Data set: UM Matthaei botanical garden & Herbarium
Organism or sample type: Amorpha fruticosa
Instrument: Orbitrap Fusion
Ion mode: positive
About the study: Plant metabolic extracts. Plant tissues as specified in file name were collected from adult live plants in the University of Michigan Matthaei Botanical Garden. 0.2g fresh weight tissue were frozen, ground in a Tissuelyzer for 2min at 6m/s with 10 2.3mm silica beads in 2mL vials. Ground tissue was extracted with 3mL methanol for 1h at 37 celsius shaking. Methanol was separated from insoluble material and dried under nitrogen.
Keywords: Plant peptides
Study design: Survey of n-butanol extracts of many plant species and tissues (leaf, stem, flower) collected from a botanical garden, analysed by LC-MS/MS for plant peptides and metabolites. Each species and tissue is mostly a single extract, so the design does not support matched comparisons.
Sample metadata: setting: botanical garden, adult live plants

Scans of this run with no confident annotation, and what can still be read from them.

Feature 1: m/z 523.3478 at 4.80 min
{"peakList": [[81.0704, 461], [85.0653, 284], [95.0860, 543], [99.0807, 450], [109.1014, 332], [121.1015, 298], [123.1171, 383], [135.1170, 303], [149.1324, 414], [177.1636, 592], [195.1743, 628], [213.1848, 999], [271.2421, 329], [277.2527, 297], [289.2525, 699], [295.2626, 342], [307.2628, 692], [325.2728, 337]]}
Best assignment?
Small ions: 149.1324 C11H17+, 135.1170 C10H15+, 123.1171 C9H15+, 121.1015 C9H13+, 109.1014 C8H13+, 99.0807 C6H11O+, 95.0860 C7H11+, 85.0653 C5H9O+, 81.0704 C6H9+. Formula: undetermined. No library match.

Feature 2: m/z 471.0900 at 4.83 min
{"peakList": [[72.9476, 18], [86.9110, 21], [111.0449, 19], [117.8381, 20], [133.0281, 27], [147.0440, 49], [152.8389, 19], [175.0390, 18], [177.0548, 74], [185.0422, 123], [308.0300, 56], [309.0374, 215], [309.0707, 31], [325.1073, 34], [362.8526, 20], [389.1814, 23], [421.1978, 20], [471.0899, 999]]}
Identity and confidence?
Tentatively Kaempferol-3-O-glucoside, O=c1c(OC2OC(CO)C(O)C(O)C2O)c(-c2ccc(O)cc2)oc2cc(O)cc(O)c12 or a related isomer (C21H20O11, [M+Na]+).
Chance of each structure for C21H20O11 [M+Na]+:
- Kaempferol-3-O-glucoside, O=c1c(OC2OC(CO)C(O)C(O)C2O)c(-c2ccc(O)cc2)oc2cc(O)cc(O)c12, p=0.23
- not listed, p=0.77
Fragment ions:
- 471.0899 = C21H20NaO11+ precursor
- 325.1073 = C19H17O5+
- 309.0374 = C15H10NaO6+
- 308.0300 = C15H9NaO6+•
- 185.0422 = C6H10NaO5+
- 177.0548 = C10H9O3+
- 175.0390 = C10H7O3+
- 147.0440 = C9H7O2+
- 133.0281 = C8H5O2+
- 111.0449 = C6H7O2+

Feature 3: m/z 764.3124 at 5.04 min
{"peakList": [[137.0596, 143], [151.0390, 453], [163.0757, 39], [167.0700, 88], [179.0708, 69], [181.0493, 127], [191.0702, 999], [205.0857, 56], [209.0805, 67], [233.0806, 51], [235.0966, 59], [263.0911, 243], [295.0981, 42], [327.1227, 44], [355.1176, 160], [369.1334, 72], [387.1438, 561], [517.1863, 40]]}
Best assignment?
Tentatively COc1cc(C2OC(c3cc(OC)c(OC(CO)C(O)c4ccc(OC5OC(CO)C(O)C(O)C5O)c(OC)c4)c(OC)c3)C3COCC23)ccc1O or a related isomer (C37H46O16, [M+NH4]+).
Fragment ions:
- 387.1438 = C21H23O7+
- 369.1334 = C21H21O6+
- 355.1176 = C20H19O6+
- 327.1227 = C19H19O5+
- 295.0981 = C18H15O4+
- 263.0911 = C14H15O5+
- 235.0966 = C13H15O4+
- 233.0806 = C13H13O4+
- 209.0805 = C11H13O4+
- 205.0857 = C12H13O3+
- 191.0702 = C11H11O3+
- 181.0493 = C9H9O4+
- 179.0708 = C10H11O3+
- 167.0700 = C9H11O3+
- 151.0390 = C8H7O3+
- 137.0596 = C8H9O2+

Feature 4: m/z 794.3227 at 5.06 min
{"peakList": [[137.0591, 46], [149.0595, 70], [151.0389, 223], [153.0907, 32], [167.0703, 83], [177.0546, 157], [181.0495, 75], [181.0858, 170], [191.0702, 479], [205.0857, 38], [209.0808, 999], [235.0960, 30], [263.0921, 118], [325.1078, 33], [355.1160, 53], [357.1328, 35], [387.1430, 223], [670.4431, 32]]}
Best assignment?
Tentatively COc1cc(C(O)C(CO)Oc2c(OC)cc(C3OC(c4cc(OC)c(O)c(OC)c4)C4COCC34)cc2OC)ccc1OC1OC(CO)C(O)C(O)C1O or a related isomer (C38H48O17, [M+NH4]+). Likely class: Lignan glycosides.
Fragment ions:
- 263.0921 = C14H15O5+
- 209.0808 = C11H13O4+
- 191.0702 = C11H11O3+
- 181.0858 = C10H13O3+
- 181.0495 = C9H9O4+
- 177.0546 = C10H9O3+
- 167.0703 = C9H11O3+
- 151.0389 = C8H7O3+
- 149.0595 = C9H9O2+
- 137.0591 = C8H9O2+

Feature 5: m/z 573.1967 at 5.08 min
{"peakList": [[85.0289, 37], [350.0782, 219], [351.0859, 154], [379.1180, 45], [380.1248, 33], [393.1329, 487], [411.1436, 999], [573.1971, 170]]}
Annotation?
Ion C29H33O12+, likely [M+H]+ of C29H32O12; structure open.
Chance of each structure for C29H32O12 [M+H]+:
- COc1cc2c(cc1OC)-c1c(oc3c4c(ccc3c1=O)OC(C(C)(C)OC1OC(CO)C(O)C(O)C1O)C4)CO2, p=0.17
- COc1cc2c(cc1OC)-c1c(oc3c4c(ccc3c1=O)OC(C(C)(C)OC1OC(CO)C(O)C(O)C1O)C4)OC2, p=0.04
- not listed, p=0.79
Fragment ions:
- 573.1971 = C29H33O12+ precursor
- 411.1436 = C23H23O7+
- 393.1329 = C23H21O6+
- 379.1180 = C22H19O6+
- 351.0859 = C20H15O6+
- 350.0782 = C20H14O6+•

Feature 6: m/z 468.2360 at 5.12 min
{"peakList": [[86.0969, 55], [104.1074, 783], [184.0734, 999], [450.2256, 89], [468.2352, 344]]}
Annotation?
A weak lead: LPC 12:2;O2, C20H38NO9P, [M+H]+.
Fragment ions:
- 468.2352 = C20H39NO9P+ precursor
- 450.2256 = C20H37NO8P+ loss of H2O
- 184.0734 = C5H15NO4P+
- 104.1074 = C5H14NO+
- 86.0969 = C5H12N+

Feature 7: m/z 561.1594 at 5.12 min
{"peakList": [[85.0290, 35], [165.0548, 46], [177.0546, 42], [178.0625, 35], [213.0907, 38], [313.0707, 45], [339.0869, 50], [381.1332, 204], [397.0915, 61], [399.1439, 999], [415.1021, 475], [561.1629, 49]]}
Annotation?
Best ion formula, uncertain: C27H29O13+.
Chance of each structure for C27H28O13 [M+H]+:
- Apimaysin, CC1OC(c2c(O)cc3oc(-c4ccc(O)cc4)cc(=O)c3c2O)C(OC2OC(C)C(O)C(O)C2O)C(O)C1=O, p=0.08
- CC1OC(c2c(O)cc(O)c3c(=O)cc(-c4ccc(O)cc4)oc23)C(OC2OC(C)C(O)C(O)C2O)C(=O)C1O, p=0.08
- cassiaoccidentalin A, CC1OC(c2c(O)cc3oc(-c4ccc(O)cc4)cc(=O)c3c2O)C(OC2OC(C)C(O)C(O)C2O)C(=O)C1O, p=0.05
- not listed, p=0.79
Fragment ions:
- 561.1629 = C27H29O13+ precursor
- 415.1021 = C21H19O9+
- 399.1439 = C22H23O7+
- 397.0915 = C21H17O8+
- 381.1332 = C22H21O6+
- 339.0869 = C19H15O6+
- 313.0707 = C17H13O6+
- 177.0546 = C10H9O3+
- 165.0548 = C9H9O3+

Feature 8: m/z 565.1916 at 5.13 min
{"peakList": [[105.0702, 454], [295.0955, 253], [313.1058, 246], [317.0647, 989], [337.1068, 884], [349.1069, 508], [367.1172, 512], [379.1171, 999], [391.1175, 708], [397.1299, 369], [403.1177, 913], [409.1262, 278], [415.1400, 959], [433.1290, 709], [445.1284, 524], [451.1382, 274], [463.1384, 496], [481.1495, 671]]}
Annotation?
Ion formula C27H33O13+; adduct and structure open.
Chance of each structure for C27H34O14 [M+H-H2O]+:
- O=C(CCc1ccccc1)c1c(O)c(C2OC(CO)C(O)C(O)C2O)c(O)c(C2OC(CO)C(O)C(O)C2O)c1O, p=0.20
- not listed, p=0.80
Fragment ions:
- 481.1495 = C26H25O9+ loss of CH8O4
- 463.1384 = C26H23O8+
- 451.1382 = C25H23O8+
- 445.1284 = C26H21O7+
- 433.1290 = C25H21O7+
- 415.1400 = C22H23O8+
- 403.1177 = C24H19O6+
- 397.1299 = C22H21O7+
- 367.1172 = C21H19O6+
- 337.1068 = C20H17O5+
- 105.0702 = C8H9+

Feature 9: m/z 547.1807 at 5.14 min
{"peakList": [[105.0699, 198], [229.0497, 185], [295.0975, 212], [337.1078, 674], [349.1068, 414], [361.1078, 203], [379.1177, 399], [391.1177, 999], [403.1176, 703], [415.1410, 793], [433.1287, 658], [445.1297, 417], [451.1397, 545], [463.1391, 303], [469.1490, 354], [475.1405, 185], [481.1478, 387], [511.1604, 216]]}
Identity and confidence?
Ion formula C27H31O12+; adduct and structure open.
Fragment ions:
- 511.1604 = C27H27O10+ loss of 2 H2O
- 475.1405 = C27H23O8+ loss of H8O4
- 469.1490 = C25H25O9+ loss of C2H6O3
- 463.1391 = C26H23O8+ loss of CH8O4
- 451.1397 = C25H23O8+ loss of C2H8O4
- 445.1297 = C26H21O7+
- 433.1287 = C25H21O7+
- 415.1410 = C22H23O8+
- 403.1176 = C24H19O6+
- 379.1177 = C22H19O6+
- 349.1068 = C21H17O5+
- 337.1078 = C20H17O5+
- 295.0975 = C18H15O4+
- 229.0497 = C13H9O4+
- 105.0699 = C8H9+

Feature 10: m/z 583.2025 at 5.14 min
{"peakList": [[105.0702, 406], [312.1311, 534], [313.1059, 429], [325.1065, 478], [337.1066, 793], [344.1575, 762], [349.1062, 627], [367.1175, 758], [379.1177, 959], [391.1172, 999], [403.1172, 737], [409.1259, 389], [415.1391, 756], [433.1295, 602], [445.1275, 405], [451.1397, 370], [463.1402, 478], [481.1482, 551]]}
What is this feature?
Likely O=C(CCc1ccccc1)c1c(O)c(C2OC(CO)C(O)C(O)C2O)c(O)c(C2OC(CO)C(O)C(O)C2O)c1O (C27H34O14, [M+H]+).

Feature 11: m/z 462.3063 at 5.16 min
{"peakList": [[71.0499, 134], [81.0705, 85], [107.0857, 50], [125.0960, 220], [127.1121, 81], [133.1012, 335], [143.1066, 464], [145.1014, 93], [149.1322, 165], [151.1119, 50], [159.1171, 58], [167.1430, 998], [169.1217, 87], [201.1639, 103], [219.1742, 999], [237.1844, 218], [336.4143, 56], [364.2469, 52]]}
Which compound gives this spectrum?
Ion C23H44NO8+, likely [M+NH4]+ of C23H40O8; structure open.
Fragment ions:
- 219.1742 = C15H23O+
- 201.1639 = C15H21+
- 167.1430 = C11H19O+
- 159.1171 = C12H15+
- 151.1119 = C10H15O+
- 149.1322 = C11H17+
- 145.1014 = C11H13+
- 143.1066 = C8H15O2+
- 133.1012 = C10H13+
- 127.1121 = C8H15O+
- 125.0960 = C8H13O+
- 107.0857 = C8H11+
- 81.0705 = C6H9+
- 71.0499 = C4H7O+

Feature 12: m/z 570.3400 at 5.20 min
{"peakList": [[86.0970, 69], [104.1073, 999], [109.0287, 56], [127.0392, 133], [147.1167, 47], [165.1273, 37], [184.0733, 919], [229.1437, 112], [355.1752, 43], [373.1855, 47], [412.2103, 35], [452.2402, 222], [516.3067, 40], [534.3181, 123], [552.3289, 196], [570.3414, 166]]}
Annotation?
A weak lead: LPC 18:1;O3, C26H52NO10P, [M+H]+.
Fragment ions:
- 570.3414 = C26H53NO10P+ precursor
- 552.3289 = C26H51NO9P+ loss of H2O
- 452.2402 = C20H39NO8P+
- 229.1437 = C12H21O4+
- 184.0733 = C5H15NO4P+
- 147.1167 = C11H15+
- 127.0392 = C6H7O3+
- 109.0287 = C6H5O2+
- 104.1073 = C5H14NO+
- 86.0970 = C5H12N+

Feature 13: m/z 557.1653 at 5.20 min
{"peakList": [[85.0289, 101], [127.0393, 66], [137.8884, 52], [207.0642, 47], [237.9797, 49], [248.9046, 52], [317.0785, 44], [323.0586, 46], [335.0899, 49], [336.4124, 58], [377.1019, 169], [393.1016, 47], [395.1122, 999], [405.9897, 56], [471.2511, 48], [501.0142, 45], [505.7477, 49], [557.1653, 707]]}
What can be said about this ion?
Precursor loses C6H10O5 to 395.1122, C6H12O6 to 377.1019. Small ions: 127.0393 C6H7O3+, 85.0289 C4H5O2+. Formula: undetermined. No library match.

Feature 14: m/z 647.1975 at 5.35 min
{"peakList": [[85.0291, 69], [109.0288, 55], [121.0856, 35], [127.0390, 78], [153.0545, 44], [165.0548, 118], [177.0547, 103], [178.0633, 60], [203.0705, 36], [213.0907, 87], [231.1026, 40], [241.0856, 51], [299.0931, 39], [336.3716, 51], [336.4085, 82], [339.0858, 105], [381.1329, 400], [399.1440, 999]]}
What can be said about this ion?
Ion C31H35O15+, likely [M+H]+ of C31H34O15; structure open.
Fragment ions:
- 399.1440 = C22H23O7+
- 381.1329 = C22H21O6+
- 339.0858 = C19H15O6+
- 241.0856 = C15H13O3+
- 231.1026 = C14H15O3+
- 213.0907 = C14H13O2+
- 177.0547 = C10H9O3+
- 165.0548 = C9H9O3+
- 153.0545 = C8H9O3+
- 127.0390 = C6H7O3+
- 109.0288 = C6H5O2+
- 85.0291 = C4H5O2+

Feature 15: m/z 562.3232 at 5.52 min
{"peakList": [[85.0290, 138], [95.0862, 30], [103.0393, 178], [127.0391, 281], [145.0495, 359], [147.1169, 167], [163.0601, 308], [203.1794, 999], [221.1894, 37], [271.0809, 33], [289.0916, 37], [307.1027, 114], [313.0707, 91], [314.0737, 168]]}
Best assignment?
Best ion formula, uncertain: C27H48NO11+. A better scan would help confirm this.
Fragment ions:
- 314.0737 = C9H16NO11+
- 307.1027 = C12H19O9+
- 203.1794 = C15H23+
- 163.0601 = C6H11O5+
- 147.1169 = C11H15+
- 145.0495 = C6H9O4+
- 127.0391 = C6H7O3+
- 103.0393 = C4H7O3+
- 85.0290 = C4H5O2+

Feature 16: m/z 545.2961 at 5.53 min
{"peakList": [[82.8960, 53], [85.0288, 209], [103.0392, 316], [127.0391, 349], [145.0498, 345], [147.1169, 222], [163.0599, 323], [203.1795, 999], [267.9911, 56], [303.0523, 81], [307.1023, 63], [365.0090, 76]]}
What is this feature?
Best ion formula, uncertain: C27H45O11+.
Fragment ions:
- 307.1023 = C12H19O9+
- 203.1795 = C15H23+
- 163.0599 = C6H11O5+
- 147.1169 = C11H15+
- 145.0498 = C6H9O4+
- 127.0391 = C6H7O3+
- 103.0392 = C4H7O3+
- 85.0288 = C4H5O2+

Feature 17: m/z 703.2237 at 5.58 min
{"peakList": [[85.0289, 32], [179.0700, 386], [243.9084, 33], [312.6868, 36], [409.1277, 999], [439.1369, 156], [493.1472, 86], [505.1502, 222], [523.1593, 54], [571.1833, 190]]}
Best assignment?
Best ion formula, uncertain: C34H39O16+.
Chance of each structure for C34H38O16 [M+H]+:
- C=C(COC1OC(COC2OCC(O)C(O)C2O)C(O)C(O)C1O)C1Cc2c(ccc3c(=O)c4c(oc23)COc2cc(OC)c(OC)cc2-4)O1, p=0.29
- not listed, p=0.71
Fragment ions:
- 571.1833 = C29H31O12+
- 523.1593 = C28H27O10+
- 505.1502 = C28H25O9+
- 409.1277 = C23H21O7+
- 179.0700 = C10H11O3+

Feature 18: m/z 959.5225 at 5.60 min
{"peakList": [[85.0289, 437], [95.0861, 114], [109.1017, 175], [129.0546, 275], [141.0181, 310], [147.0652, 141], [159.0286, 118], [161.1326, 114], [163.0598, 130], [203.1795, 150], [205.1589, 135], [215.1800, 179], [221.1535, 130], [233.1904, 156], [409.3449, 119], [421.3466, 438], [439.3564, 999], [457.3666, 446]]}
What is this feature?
Tentatively soyasaponin A3, CC1OC(OC2C(OC3C(OC4CCC5(C)C(CCC6(C)C5CC=C5C7CC(C)(C)C(O)C(O)C7(C)CCC56C)C4(C)CO)OC(C(=O)O)C(O)C3O)OC(CO)C(O)C2O)C(O)C(O)C1O or a related isomer (C48H78O19, [M+H]+).
Chance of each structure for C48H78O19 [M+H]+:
- CC1OC(OC2C(OC3C(OC4CCC5(C)C(CCC6(C)C5CC=C5C7CC(C)(CO)CC(O)C7(C)CCC56C)C4(C)CO)OC(C(=O)O)C(O)C3O)OC(CO)C(O)C2O)C(O)C(O)C1O, p=0.20
- soyasaponin A3, CC1OC(OC2C(OC3C(OC4CCC5(C)C(CCC6(C)C5CC=C5C7CC(C)(C)C(O)C(O)C7(C)CCC56C)C4(C)CO)OC(C(=O)O)C(O)C3O)OC(CO)C(O)C2O)C(O)C(O)C1O, p=0.10
- not listed, p=0.70
Fragment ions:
- 439.3564 = C30H47O2+
- 421.3466 = C30H45O+
- 233.1904 = C16H25O+
- 221.1535 = C14H21O2+
- 215.1800 = C16H23+
- 205.1589 = C14H21O+
- 203.1795 = C15H23+
- 163.0598 = C6H11O5+
- 161.1326 = C12H17+
- 159.0286 = C6H7O5+
- 147.0652 = C6H11O4+
- 141.0181 = C6H5O4+
- 129.0546 = C6H9O3+
- 109.1017 = C8H13+
- 95.0861 = C7H11+
- 85.0289 = C4H5O2+

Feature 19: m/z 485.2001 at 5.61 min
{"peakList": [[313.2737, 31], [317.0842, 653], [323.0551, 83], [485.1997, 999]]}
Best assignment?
Best ion formula, uncertain: C21H34NaO11+. A better scan would help confirm this.
Fragment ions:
- 485.1997 = C21H34NaO11+ precursor
- 317.0842 = C11H18NaO9+

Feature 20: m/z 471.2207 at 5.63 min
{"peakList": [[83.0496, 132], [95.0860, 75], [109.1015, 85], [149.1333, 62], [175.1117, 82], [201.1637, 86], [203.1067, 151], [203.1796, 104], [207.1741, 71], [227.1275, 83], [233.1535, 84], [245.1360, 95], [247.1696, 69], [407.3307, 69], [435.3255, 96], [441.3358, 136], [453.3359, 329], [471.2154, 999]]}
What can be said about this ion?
Small ions: 149.1333 C11H17+, 109.1015 C8H13+, 95.0860 C7H11+, 83.0496 C5H7O+. Formula: undetermined. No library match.

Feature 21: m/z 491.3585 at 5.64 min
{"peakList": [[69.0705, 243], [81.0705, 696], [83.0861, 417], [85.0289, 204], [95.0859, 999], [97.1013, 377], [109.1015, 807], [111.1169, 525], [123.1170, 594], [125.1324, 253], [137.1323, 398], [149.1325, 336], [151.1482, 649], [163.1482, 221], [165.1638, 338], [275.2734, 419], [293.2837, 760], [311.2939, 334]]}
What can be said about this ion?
Tentative formulas, best first: C26H51O8+ (91% of fragment height); C27H47N4O4+ (100% of fragment height). Top candidate: [M+H]+ of C26H50O8. Assuming C26H51O8+: fragment formulas: 293.2837 C20H37O+, 165.1638 C12H21+, 163.1482 C12H19+, 151.1482 C11H19+, 149.1325 C11H17+, 137.1323 C10H17+, 125.1324 C9H17+, 123.1170 C9H15+, 111.1169 C8H15+, 109.1015 C8H13+, 97.1013 C7H13+, 95.0859 C7H11+, 85.0289 C4H5O2+, 83.0861 C6H11+, 81.0705 C6H9+, 69.0705 C5H9+. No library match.

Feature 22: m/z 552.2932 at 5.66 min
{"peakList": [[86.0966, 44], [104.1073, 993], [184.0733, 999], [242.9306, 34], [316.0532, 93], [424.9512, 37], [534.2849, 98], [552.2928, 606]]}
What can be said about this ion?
Tentative formulas, best first: C30H43NNaO7+ (75% of fragment height); C32H42NO7+ (71% of fragment height). Top candidate: [M+Na]+ of C30H43NO7. Assuming C30H43NNaO7+: main product ions: 534.2849 C30H41NNaO6+, 184.0733 C10H11NNaO+, 104.1073 C5H14NO+, 86.0966 C5H12N+. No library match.

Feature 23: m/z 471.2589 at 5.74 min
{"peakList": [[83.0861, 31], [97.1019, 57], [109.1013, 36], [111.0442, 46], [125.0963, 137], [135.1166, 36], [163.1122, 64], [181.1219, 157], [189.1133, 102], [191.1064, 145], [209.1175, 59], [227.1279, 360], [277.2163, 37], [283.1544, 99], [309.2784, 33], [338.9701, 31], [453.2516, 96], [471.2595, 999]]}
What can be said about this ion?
Best ion formula, uncertain: C24H39O9+.
Fragment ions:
- 471.2595 = C24H39O9+ precursor
- 309.2784 = C20H37O2+
- 283.1544 = C15H23O5+
- 277.2163 = C18H29O2+
- 227.1279 = C12H19O4+
- 209.1175 = C12H17O3+
- 191.1064 = C12H15O2+
- 189.1133 = C9H17O4+
- 181.1219 = C11H17O2+
- 163.1122 = C11H15O+
- 135.1166 = C10H15+
- 125.0963 = C8H13O+
- 111.0442 = C6H7O2+
- 109.1013 = C8H13+
- 97.1019 = C7H13+
- 83.0861 = C6H11+

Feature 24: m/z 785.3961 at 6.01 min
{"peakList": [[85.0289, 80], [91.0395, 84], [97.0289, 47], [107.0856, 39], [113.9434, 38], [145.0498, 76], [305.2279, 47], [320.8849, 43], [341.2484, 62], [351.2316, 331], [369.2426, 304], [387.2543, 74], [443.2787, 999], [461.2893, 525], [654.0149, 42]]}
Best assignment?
Best ion formula, uncertain: C39H61O16+.
Fragment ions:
- 461.2893 = C27H41O6+
- 443.2787 = C27H39O5+
- 387.2543 = C24H35O4+
- 369.2426 = C24H33O3+
- 351.2316 = C24H31O2+
- 341.2484 = C23H33O2+
- 305.2279 = C23H29+
- 145.0498 = C6H9O4+
- 97.0289 = C5H5O2+
- 91.0395 = C3H7O3+
- 85.0289 = C4H5O2+

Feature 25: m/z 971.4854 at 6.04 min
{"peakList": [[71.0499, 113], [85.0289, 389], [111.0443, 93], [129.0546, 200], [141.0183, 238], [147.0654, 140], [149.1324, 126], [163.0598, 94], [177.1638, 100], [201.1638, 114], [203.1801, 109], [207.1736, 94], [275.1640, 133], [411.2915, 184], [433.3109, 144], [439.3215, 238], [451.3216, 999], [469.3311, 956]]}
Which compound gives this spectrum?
Tentatively CC1OC(OC2C(OC3C(OC4CCC5(C)C(CCC6(C)C5CC=C5C7CC(C)(C(=O)O)CC(=O)C7(C)CCC56C)C4(C)CO)OC(C(=O)O)C(O)C3O)OC(CO)C(O)C2O)C(O)C(O)C1O or a related isomer (C48H74O20, [M+H]+).
Fragment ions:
- 469.3311 = C30H45O4+
- 451.3216 = C30H43O3+
- 439.3215 = C29H43O3+
- 433.3109 = C30H41O2+
- 411.2915 = C27H39O3+
- 275.1640 = C17H23O3+
- 203.1801 = C15H23+
- 201.1638 = C15H21+
- 177.1638 = C13H21+
- 163.0598 = C6H11O5+
- 149.1324 = C11H17+
- 147.0654 = C6H11O4+
- 141.0183 = C6H5O4+
- 129.0546 = C6H9O3+
- 111.0443 = C6H7O2+
- 85.0289 = C4H5O2+
- 71.0499 = C4H7O+
